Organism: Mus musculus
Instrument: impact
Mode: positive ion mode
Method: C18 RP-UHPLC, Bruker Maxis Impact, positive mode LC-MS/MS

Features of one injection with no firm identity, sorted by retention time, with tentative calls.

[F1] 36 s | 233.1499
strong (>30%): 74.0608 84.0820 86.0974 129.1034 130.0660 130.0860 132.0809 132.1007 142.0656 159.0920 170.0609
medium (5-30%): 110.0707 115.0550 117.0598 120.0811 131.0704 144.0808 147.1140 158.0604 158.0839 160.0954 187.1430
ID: C10H21N2O4+; most likely C10H20N2O4 as [M+H]+. No structure assigned. Likely class: Carboxylic acids and derivatives. Confidence 0.88.
Peaks:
74.0608 = C3H8NO+ (C7H13NO3 lost)
84.0820 = C5H10N+ (C5H11NO4 lost)
86.0974 = C5H12N+ (C5H9NO4 lost)
115.0550 = C9H7+ (CH14N2O4 lost)
130.0660 = C9H8N+ (CH13NO4 lost)
130.0860 = C6H12NO2+ (C4H9NO2 lost)
132.0809 = C9H10N+ (CH11NO4 lost)
144.0808 = C10H10N+ (H11NO4 lost)
147.1140 = C6H15N2O2+ (C4H6O2 lost)

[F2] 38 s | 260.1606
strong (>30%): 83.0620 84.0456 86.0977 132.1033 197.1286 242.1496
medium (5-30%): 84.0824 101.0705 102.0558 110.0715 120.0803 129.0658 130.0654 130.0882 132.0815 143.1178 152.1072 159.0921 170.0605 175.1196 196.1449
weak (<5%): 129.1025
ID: Ion formula C11H22N3O4+; adduct and structure open.

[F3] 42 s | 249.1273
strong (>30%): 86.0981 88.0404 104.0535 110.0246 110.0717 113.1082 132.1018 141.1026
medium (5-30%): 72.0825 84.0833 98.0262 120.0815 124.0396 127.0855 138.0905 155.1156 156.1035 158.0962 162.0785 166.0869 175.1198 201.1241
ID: C10H21N2O3S+; most likely C10H20N2O3S as [M+H]+. No structure assigned. Likely class: Carboxylic acids and derivatives. A better scan would help confirm this. Confidence 0.83.
Peaks:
88.0404 = C3H6NO2+ (C7H15NOS lost)
104.0535 = C4H10NS+ (C6H11NO3 lost)
110.0246 = C5H4NO2+ (C5H17NOS lost)
113.1082 = C6H13N2+ (C4H8O3S lost)
124.0396 = C6H6NO2+ (C4H15NOS lost)
132.1018 = C6H14NO2+ (C4H7NOS lost)
141.1026 = C7H13N2O+ (C3H8O2S lost)
166.0869 = C9H12NO2+ (CH9NOS lost)
201.1241 = C9H17N2O3+ (CH4S lost)

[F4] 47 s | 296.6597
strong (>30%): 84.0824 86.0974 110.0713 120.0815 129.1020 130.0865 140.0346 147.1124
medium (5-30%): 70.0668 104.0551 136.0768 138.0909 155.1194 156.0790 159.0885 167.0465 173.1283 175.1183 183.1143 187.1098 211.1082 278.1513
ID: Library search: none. No formula scored well.

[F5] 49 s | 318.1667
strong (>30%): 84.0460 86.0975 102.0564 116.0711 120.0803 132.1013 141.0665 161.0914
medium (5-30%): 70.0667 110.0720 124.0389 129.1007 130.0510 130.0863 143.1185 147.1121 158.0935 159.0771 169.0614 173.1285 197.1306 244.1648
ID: Ion formula probably C13H24N3O6+. Confidence 0.52.
Possible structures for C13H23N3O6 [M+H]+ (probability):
Gly-Glu-Leu, CC(C)CC(NC(=O)C(CCC(=O)O)NC(=O)CN)C(=O)O (0.19)
Glu-Gly-Ile, CCC(C)C(NC(=O)CNC(=O)C(N)CCC(=O)O)C(=O)O (0.05)
Glu-Gly-Leu, CC(C)CC(NC(=O)CNC(=O)C(N)CCC(=O)O)C(=O)O (0.04)
something else (0.72)
Peaks:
86.0975 = C5H12N+
110.0720 = C5H8N3+
116.0711 = C5H10NO2+
124.0389 = C6H6NO2+ (C7H18N2O4 lost)
130.0510 = C5H8NO3+ (C8H16N2O3 lost)
130.0863 = C6H12NO2+ (C7H12N2O4 lost)
132.1013 = C6H14NO2+ (C7H10N2O4 lost)
141.0665 = C6H9N2O2+ (C7H15NO4 lost)
143.1185 = C7H15N2O+ (C6H9NO5 lost)
158.0935 = C6H12N3O2+ (C7H12O4 lost)
159.0771 = C6H11N2O3+ (C7H13NO3 lost)
169.0614 = C7H9N2O3+ (C6H15NO3 lost)
173.1285 = C8H17N2O2+ (C5H7NO4 lost)

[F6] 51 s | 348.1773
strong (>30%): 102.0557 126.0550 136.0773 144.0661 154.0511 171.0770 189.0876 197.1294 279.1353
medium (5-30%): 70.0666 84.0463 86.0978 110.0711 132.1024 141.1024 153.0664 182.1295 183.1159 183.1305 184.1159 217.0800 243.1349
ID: [M+H]+ of C14H25N3O7; a weak lead is Ser-Glu-Ile, CCC(C)C(NC(=O)C(CCC(=O)O)NC(=O)C(N)CO)C(=O)O or something close to it. Confidence 0.51.
Possible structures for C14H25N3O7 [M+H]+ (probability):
Ser-Glu-Leu, CC(C)CC(NC(=O)C(CCC(=O)O)NC(=O)C(N)CO)C(=O)O (0.12)
Ser-Glu-Ile, CCC(C)C(NC(=O)C(CCC(=O)O)NC(=O)C(N)CO)C(=O)O (0.10)
something else (0.78)
Peaks:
102.0557 = C4H8NO2+
110.0711 = C5H8N3+
126.0550 = C6H8NO2+
132.1024 = C6H14NO2+
141.1024 = C7H13N2O+
144.0661 = C6H10NO3+
153.0664 = C7H9N2O2+ (C7H17NO5 lost)
154.0511 = C7H8NO3+ (C7H18N2O4 lost)
171.0770 = C7H11N2O3+ (C7H15NO4 lost)
182.1295 = C9H16N3O+ (C5H10O6 lost)
189.0876 = C7H13N2O4+ (C7H13NO3 lost)
197.1294 = C10H17N2O2+ (C4H9NO5 lost)
243.1349 = C11H19N2O4+ (C3H7NO3 lost)

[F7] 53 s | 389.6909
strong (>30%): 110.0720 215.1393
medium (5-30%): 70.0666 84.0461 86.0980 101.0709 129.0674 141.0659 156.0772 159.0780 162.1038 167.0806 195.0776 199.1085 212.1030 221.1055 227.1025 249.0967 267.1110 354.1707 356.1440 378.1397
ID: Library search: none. No formula scored well. By mass alone: 156.0772 C6H10N3O2+, 141.0659 C6H9N2O2+, 101.0709 C4H9N2O+.

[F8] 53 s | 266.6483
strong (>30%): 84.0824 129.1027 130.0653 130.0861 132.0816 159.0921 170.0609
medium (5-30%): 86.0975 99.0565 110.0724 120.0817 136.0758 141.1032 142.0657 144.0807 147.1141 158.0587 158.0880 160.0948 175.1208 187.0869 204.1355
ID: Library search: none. No formula scored well.

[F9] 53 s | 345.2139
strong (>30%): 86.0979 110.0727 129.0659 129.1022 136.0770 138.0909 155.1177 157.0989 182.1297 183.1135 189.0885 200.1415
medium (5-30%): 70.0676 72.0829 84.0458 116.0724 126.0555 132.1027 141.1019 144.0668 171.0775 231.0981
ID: [M+H]+ of C15H28N4O5; a weak lead is Gln-Val-Val, CC(C)C(NC(=O)C(NC(=O)C(N)CCC(N)=O)C(C)C)C(=O)O or something close to it. Confidence 0.51.
Possible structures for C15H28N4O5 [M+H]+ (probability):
Gln-Val-Val, CC(C)C(NC(=O)C(NC(=O)C(N)CCC(N)=O)C(C)C)C(=O)O (0.39)
something else (0.61)
Peaks:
126.0555 = C6H8NO2+
129.0659 = C5H9N2O2+
132.1027 = C6H14NO2+
138.0909 = C8H12NO+
141.1019 = C7H13N2O+
144.0668 = C6H10NO3+
155.1177 = C8H15N2O+ (C7H14N2O4 lost)
171.0775 = C7H11N2O3+ (C8H18N2O2 lost)
182.1297 = C9H16N3O+ (C6H13NO4 lost)
183.1135 = C9H15N2O2+ (C6H14N2O3 lost)
231.0981 = C9H15N2O5+ (C6H14N2 lost)

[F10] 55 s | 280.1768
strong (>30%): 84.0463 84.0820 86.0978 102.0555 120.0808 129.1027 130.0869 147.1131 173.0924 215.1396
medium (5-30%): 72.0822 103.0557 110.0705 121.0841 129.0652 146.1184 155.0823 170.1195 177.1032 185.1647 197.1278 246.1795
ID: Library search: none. Formula candidates: C13H22N5O2+, score 0.11. By mass alone: 155.0823 C7H11N2O2+, 147.1131 C6H15N2O2+, 146.1184 C7H16NO2+, 130.0869 C6H12NO2+, 102.0555 C4H8NO2+.

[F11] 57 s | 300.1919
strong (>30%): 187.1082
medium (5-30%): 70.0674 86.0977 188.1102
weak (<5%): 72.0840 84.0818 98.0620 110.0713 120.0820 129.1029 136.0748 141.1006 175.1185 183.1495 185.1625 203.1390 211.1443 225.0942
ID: C14H26N3O4+; most likely C14H25N3O4 as [M+H]+. No structure assigned. A better scan would help confirm this. Confidence 0.92.
Peaks:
183.1495 = C10H19N2O+ (C4H7NO3 lost)
187.1082 = C8H15N2O3+ (C6H11NO lost)
203.1390 = C9H19N2O3+ (C5H7NO lost)

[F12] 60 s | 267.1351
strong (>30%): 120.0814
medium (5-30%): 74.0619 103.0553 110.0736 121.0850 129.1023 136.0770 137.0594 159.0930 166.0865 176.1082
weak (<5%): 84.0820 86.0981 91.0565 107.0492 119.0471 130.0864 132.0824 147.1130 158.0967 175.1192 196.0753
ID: [M+H]+ of C13H18N2O4; probably H-Thr-Phe-OH, CC(O)C(N)C(=O)NC(Cc1ccccc1)C(=O)O or a near isomer. Likely class: Carboxylic acids and derivatives. Confidence 0.83.
Possible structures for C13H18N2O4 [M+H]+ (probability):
H-Thr-Phe-OH, CC(O)C(N)C(=O)NC(Cc1ccccc1)C(=O)O (0.83)
something else (0.17)
Peaks:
84.0820 = C5H10N+ (C8H9NO4 lost)
103.0553 = C8H7+ (C5H12N2O4 lost)
137.0594 = C8H9O2+ (C5H10N2O2 lost)
158.0967 = C11H12N+ (C2H7NO4 lost)
159.0930 = C10H11N2+ (C3H8O4 lost)
166.0865 = C9H12NO2+ (C4H7NO2 lost)
176.1082 = C11H14NO+ (C2H5NO3 lost)

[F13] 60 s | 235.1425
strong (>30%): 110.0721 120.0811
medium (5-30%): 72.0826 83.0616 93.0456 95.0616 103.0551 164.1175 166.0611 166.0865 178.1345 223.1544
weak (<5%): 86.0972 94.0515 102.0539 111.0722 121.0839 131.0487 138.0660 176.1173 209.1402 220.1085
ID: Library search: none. No formula scored well.

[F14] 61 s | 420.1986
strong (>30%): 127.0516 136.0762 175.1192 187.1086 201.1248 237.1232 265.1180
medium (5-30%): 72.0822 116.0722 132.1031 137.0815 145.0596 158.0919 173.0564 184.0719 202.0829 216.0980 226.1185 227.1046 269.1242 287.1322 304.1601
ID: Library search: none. No formula scored well. By mass alone: 173.0564 C6H9N2O4+.

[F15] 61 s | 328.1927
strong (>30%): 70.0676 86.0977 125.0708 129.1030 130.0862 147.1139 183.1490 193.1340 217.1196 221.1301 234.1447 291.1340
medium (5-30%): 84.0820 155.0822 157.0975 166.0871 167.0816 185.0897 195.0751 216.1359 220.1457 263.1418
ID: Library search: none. No formula scored well. By mass alone: 166.0871 C9H12NO2+.

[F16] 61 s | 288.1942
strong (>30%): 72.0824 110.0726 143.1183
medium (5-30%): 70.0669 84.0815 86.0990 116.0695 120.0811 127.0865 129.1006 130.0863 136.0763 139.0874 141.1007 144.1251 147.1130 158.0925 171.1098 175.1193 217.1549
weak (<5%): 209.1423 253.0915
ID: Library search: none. No formula scored well. By mass alone: 139.0874 C7H11N2O+, 84.0815 C5H10N+.

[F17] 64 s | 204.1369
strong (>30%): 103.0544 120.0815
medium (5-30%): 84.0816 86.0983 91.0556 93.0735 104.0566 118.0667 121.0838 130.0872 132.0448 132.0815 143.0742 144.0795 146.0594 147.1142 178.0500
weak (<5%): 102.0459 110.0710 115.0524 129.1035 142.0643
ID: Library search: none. No formula scored well. By mass alone: 132.0815 C9H10N+, 130.0872 C6H12NO2+, 103.0544 C8H7+, 84.0816 C5H10N+.

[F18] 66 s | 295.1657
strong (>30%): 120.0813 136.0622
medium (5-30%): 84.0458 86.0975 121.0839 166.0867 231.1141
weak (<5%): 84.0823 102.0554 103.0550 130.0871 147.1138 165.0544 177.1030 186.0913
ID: C15H23N2O4+; most likely C15H22N2O4 as [M+H]+. No structure assigned. Confidence 0.81.
Possible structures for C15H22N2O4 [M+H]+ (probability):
H-Leu-Tyr-OH, CC(C)CC(N)C(=O)NC(Cc1ccc(O)cc1)C(=O)O (0.12)
Ile-Tyr, CCC(C)C(N)C(=O)NC(Cc1ccc(O)cc1)C(=O)O (0.03)
something else (0.85)
Peaks:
86.0975 = C5H12N+
102.0554 = C4H8NO2+ (C11H15NO2 lost)
165.0544 = C9H9O3+ (C6H14N2O lost)
166.0867 = C9H12NO2+ (C6H11NO2 lost)
231.1141 = C13H15N2O2+ (C2H8O2 lost)

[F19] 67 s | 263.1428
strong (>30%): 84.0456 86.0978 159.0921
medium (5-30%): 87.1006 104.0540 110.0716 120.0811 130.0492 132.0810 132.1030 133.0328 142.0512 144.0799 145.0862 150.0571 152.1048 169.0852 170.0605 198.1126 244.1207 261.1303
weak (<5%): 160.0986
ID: Ion formula C11H23N2O3S+; adduct and structure open. A better scan would help confirm this.

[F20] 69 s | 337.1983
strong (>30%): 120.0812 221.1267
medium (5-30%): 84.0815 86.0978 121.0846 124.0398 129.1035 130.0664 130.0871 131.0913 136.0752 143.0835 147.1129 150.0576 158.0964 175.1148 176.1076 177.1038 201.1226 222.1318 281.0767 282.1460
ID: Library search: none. Formula candidates: C15H33N2O2S2+, score 0.10. By mass alone: 158.0964 C11H12N+, 147.1129 C6H15N2O2+, 130.0871 C6H12NO2+, 124.0398 C6H6NO2+, 84.0815 C5H10N+.

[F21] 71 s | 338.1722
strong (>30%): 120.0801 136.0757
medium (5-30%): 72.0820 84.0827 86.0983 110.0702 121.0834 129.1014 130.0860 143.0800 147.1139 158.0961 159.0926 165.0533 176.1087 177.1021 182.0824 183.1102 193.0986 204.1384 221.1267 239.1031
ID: [M+H]+ of C16H23N3O5; a weak lead is Thr-Phe-Ala, CC(NC(=O)C(Cc1ccccc1)NC(=O)C(N)C(C)O)C(=O)O or something close to it. Confidence 0.52.
Possible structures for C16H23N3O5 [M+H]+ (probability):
Thr-Phe-Ala, CC(NC(=O)C(Cc1ccccc1)NC(=O)C(N)C(C)O)C(=O)O (0.52)
something else (0.48)
Peaks:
130.0860 = C6H12NO2+
147.1139 = C6H15N2O2+ (C10H9NO3 lost)
158.0961 = C11H12N+ (C5H12N2O5 lost)
159.0926 = C10H11N2+ (C6H13NO5 lost)
165.0533 = C7H7N3O2+•
177.1021 = C10H13N2O+ (C6H11NO4 lost)
182.0824 = C9H12NO3+ (C7H12N2O2 lost)
193.0986 = C10H13N2O2+ (C6H11NO3 lost)
204.1384 = C13H18NO+ (C3H6N2O4 lost)
239.1031 = C11H15N2O4+ (C5H9NO lost)

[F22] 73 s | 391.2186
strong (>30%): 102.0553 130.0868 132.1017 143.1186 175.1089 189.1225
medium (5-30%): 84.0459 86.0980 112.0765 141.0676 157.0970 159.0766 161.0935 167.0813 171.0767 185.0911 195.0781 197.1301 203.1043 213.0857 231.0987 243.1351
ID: Ion formula probably C16H31N4O7+. Confidence 0.66.
Possible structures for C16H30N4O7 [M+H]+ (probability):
CC(C)CC(NC(=O)CNC(=O)C(NC(=O)C(N)C(C)O)C(C)O)C(=O)O (in silico) (0.08)
CCC(C)C(NC(=O)CNC(=O)C(NC(=O)C(N)C(C)O)C(C)O)C(=O)O (in silico) (0.05)
something else (0.87)
Peaks:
102.0553 = C4H8NO2+
112.0765 = C6H10NO+
130.0868 = C6H12NO2+
132.1017 = C6H14NO2+
143.1186 = C7H15N2O+
157.0970 = C7H13N2O2+
159.0766 = C6H11N2O3+
161.0935 = C6H13N2O3+
167.0813 = C8H11N2O2+
171.0767 = C7H11N2O3+
175.1089 = C7H15N2O3+
231.0987 = C9H15N2O5+ (C7H16N2O2 lost)
243.1351 = C11H19N2O4+ (C5H12N2O3 lost)
